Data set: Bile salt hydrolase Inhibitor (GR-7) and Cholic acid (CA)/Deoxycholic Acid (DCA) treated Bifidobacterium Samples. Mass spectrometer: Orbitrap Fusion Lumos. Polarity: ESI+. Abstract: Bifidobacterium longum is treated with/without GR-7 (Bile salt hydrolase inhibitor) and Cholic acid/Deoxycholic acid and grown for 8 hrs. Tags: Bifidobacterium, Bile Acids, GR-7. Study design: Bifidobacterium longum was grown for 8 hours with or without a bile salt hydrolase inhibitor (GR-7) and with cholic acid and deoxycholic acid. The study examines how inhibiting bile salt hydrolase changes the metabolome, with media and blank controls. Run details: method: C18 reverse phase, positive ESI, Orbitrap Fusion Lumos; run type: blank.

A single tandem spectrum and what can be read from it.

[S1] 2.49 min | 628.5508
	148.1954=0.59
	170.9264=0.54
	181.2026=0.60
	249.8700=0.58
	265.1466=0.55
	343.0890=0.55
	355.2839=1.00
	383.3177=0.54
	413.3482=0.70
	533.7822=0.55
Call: Best ion formula, uncertain: C37H74NO6+.
